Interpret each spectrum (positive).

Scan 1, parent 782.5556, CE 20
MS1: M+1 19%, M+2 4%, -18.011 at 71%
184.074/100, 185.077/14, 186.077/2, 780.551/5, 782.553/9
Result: Likely the lipid PC 36:5 (C44H78NO8P, [M+H]+). What was isolated is the M+2 isotope of that ion. (p = 0.86). Elutes at 3.9 min.

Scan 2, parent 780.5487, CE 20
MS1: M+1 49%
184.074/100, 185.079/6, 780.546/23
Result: Ion C44H79NO8P+, likely [M+H]+ of C44H78NO8P; structure open. Likely class: Glycerophospholipids. A better scan would help confirm this. (p = 0.89). Elutes at 3.9 min.

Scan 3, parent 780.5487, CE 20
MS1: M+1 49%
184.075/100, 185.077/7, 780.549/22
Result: Ion C44H79NO8P+, likely [M+H]+ of C44H78NO8P; structure open. Likely class: Glycerophospholipids. A better scan would help confirm this. (p = 0.89). Elutes at 3.9 min.

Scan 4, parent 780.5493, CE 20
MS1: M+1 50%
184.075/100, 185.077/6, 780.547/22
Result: Ion C44H79NO8P+, likely [M+H]+ of C44H78NO8P; structure open. Likely class: Glycerophospholipids. A better scan would help confirm this. (p = 0.89). Elutes at 3.9 min.

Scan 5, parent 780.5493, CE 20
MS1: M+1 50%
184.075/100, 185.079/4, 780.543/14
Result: Ion C44H79NO8P+, likely [M+H]+ of C44H78NO8P; structure open. Likely class: Glycerophospholipids. A better scan would help confirm this. (p = 0.90). Elutes at 3.9 min.

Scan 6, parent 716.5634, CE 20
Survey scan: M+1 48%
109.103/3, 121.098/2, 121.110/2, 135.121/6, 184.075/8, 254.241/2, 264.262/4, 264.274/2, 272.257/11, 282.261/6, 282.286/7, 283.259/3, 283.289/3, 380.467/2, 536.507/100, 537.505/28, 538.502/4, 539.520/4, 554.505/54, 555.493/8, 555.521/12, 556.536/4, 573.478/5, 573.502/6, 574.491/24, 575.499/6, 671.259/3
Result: Best ion formula, uncertain: C40H78NO9+. A better scan would help confirm this. (p = 0.87). Elutes at 3.9 min.
Annotated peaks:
  184.075 C12H10NO+
  272.257 C16H34NO2+
  536.507 C34H66NO3+
  537.505 C38H65O+
  538.502 C37H64NO+
  555.493 C34H67O5+
  573.478 C33H65O7+
  575.499 C37H67O4+

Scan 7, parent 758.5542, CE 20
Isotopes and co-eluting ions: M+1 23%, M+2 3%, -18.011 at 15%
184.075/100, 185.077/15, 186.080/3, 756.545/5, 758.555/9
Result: Likely the lipid PC 34:3 (C42H78NO8P, [M+H]+). What was isolated is the M+2 isotope of that ion. (p = 0.81). Elutes at 4.0 min.

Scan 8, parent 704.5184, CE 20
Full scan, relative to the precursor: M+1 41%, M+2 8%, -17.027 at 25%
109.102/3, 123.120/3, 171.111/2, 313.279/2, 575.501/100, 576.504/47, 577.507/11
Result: [M+NH4]+ of C38H71O8P; a weak lead is CCCCCC=CCC=CCCCCCCCC(=O)OC(COC(=O)CCCCCCCCCCCCCCC)COP(=O)(O)OC or something close to it. Likely class: Glycerophospholipids. (p = 0.51). Elutes at 4.1 min.
Candidates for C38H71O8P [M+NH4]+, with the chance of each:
  CCCCCC=CCC=CCCCCCCCC(=O)OC(COC(=O)CCCCCCCCCCCCCCC)COP(=O)(O)OC: 0.51
  CCCCCC=CCC=CCCCCCCCC(=O)OCC(COP(=O)(O)OC)OC(=O)CCCCCCCCCCCCCCC (in silico): 0.05
  CCCCCCC=CCC=CCCCCCCCC(=O)OC(COC(=O)CCCCCCCCCCCCCC)COP(=O)(O)OC: 0.03
  none of these: 0.41

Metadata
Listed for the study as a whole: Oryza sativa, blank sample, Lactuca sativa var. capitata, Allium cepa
MS platform: Waters Xevo G2 Q-Tof
Sample metadata: organism: Lactuca sativa var. capitata; growth med: soil (promix and vermiculite); cultivar: Berkeley; tissue: leaf, stem
Title: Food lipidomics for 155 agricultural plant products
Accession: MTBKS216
